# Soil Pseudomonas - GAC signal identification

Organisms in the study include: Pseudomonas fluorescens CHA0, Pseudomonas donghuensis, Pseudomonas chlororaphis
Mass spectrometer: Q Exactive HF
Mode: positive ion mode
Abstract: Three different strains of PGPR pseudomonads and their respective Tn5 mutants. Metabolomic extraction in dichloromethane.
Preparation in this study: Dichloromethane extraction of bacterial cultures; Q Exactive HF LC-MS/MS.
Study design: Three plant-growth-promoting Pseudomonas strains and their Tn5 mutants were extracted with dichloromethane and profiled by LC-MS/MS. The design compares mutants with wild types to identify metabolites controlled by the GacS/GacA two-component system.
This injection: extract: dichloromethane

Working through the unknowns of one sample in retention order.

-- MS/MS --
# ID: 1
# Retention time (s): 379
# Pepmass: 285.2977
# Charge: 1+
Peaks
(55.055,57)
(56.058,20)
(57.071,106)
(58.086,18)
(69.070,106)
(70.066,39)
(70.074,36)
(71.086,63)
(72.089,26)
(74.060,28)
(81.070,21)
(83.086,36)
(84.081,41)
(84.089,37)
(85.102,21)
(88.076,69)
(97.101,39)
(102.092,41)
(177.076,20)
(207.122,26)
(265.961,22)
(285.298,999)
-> C18H38NO+; most likely C18H37NO as [M+H]+. No structure assigned. The selected precursor is its M+1 isotope peak. Estimated probability 0.83.

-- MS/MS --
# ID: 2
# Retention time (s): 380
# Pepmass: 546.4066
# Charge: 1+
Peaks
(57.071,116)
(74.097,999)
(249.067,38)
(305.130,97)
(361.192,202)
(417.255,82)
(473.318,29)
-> Ranked ion formulas (unconfirmed): C33H57NO3P+ (score 0.17, explains 88%). Small ions: 74.097 C4H12N+.

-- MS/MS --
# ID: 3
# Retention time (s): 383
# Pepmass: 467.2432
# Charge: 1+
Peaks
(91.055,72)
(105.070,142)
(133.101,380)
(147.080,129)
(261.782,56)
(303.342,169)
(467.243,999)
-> Small ions: 147.080 C10H11O+, 133.101 C10H13+, 105.070 C8H9+, 91.055 C7H7+. Possible markers: 91.055 (benzyl or tropylium).

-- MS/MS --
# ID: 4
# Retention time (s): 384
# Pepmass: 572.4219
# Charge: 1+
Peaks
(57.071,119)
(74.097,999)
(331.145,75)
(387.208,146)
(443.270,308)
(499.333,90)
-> Ranked ion formulas (unconfirmed): C35H59NO3P+ (score 0.18, explains 88%). Small ions: 74.097 C4H12N+.

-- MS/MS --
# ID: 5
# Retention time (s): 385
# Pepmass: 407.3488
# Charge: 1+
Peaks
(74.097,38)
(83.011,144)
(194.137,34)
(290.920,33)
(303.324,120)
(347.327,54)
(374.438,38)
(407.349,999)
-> Precursor loses C2H4O2 to 347.327. Small ions: 74.097 C4H12N+.

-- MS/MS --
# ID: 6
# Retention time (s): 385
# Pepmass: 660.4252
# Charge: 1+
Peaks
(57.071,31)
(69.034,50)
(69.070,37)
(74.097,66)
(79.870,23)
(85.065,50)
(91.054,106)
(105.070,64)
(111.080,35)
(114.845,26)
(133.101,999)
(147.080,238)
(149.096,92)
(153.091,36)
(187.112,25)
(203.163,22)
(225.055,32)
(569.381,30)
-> Small ions: 149.096 C10H13O+, 133.101 C10H13+, 105.070 C8H9+, 91.054 C7H7+, 85.065 C5H9O+, 74.097 C4H12N+.

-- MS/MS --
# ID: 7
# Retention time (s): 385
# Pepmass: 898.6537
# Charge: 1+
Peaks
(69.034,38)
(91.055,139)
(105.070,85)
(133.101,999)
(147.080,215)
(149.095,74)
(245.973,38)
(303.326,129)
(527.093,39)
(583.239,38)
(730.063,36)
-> Small ions: 133.101 C10H13+, 105.070 C8H9+, 91.055 C7H7+.

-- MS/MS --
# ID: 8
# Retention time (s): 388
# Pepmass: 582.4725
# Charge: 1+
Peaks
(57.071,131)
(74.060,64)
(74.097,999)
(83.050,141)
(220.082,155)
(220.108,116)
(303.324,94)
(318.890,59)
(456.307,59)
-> Ranked ion formulas (unconfirmed): C34H64NO6+ (score 0.72, explains 58%). Assuming C34H64NO6+: peaks explained: 220.082 C8H14NO6+, 83.050 C5H7O+, 57.071 C4H9+.

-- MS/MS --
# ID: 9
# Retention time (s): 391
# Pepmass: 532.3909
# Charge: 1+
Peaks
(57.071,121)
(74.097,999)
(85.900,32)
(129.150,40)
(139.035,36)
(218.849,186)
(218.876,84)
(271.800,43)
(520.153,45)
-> Best ion formula, uncertain: C32H55NO3P+. Another ion of the same compound would help confirm this. Estimated probability 0.68.

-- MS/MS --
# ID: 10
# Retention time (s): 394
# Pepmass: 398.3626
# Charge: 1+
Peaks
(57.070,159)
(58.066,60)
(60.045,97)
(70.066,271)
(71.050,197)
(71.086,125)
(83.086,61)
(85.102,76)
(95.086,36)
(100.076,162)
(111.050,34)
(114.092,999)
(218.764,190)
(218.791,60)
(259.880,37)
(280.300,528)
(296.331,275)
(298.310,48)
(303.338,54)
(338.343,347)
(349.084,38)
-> Assigned ions: 338.343 C22H44NO+, 296.331 C20H42N+, 280.300 C19H38N+, 114.092 C6H12NO+, 71.050 C4H7O+, 70.066 C4H8N+. C24H48NO3+; most likely C24H47NO3 as [M+H]+. No structure assigned. Class: Carboxylic acids and derivatives. Estimated probability 0.84.

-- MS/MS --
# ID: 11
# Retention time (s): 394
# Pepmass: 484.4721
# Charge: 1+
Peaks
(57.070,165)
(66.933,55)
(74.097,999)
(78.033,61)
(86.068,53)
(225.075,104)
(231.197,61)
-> Best ion formula, uncertain: C30H62NO3+. Estimated probability 0.71.

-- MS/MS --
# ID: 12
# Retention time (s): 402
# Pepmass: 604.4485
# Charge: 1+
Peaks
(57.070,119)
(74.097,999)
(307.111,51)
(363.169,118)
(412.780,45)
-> Ranked ion formulas (unconfirmed): C36H63NO4P+ (score 0.16, explains 74%). Small ions: 74.097 C4H12N+, 57.070 C4H9+.

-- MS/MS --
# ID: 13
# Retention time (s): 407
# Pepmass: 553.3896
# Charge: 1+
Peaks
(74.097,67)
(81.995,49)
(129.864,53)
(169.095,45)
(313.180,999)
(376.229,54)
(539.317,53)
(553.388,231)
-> Likely CCCCCCCCCCCCOC(=O)CCSCCC(=O)OCCCCCCC(O)CCCCC or a close isomer (C30H58O5S, [M+Na]+). Class: Carboxylic acids and derivatives. Another ion of the same compound would help confirm this. Estimated probability 0.81.

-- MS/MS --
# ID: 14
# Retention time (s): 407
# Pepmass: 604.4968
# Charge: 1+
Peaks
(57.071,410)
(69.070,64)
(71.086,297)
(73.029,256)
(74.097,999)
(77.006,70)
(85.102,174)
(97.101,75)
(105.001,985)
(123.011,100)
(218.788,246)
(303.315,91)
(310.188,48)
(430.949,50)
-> Fragment formulas: 123.011 C3H7O3S+, 105.001 C3H5O2S+, 85.102 C6H13+, 73.029 C3H5O2+, 71.086 C5H11+, 57.071 C4H9+. Best ion formula, uncertain: C34H70NO5S+. Estimated probability 0.64.

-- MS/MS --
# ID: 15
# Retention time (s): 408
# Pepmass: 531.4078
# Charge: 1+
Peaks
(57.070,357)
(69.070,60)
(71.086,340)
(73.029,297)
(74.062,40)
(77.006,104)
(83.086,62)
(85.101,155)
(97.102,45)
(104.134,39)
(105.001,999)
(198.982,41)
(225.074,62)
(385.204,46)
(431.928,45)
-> Peaks explained: 105.001 C3H5O2S+, 57.070 C4H9+. Likely CCCCCCCCCCCCOC(=O)CCSCCC(=O)OCCCCCCC(O)CCCCC or a close isomer (C30H58O5S, [M+H]+). Class: Carboxylic acids and derivatives. Estimated probability 0.85.
Possible structures for C30H58O5S [M+H]+ (probability): Didodecyl 3,3'-sulphinylbispropionate, CCCCCCCCCCCCOC(=O)CC[S+]([O-])CCC(=O)OCCCCCCCCCCCC: 0.30; CCCCCCCCCCCCOC(=O)CCSCCC(=O)OCCCCCCC(O)CCCCC: 0.05; CCCCCCCCCCCCOC(=O)CCSCC(O)C(=O)OCCCCCCCCCCCC: 0.04; CC(C)CCCCCCCCCOC(=O)CC[S+]([O-])CCC(=O)OCCCCCCCCCC(C)C (in silico): 0.03; CCCCCCCCCCCCOC(=O)CCSCCC(=O)OCCCCCCCCCCCCO (in silico): 0.03; something else: 0.55
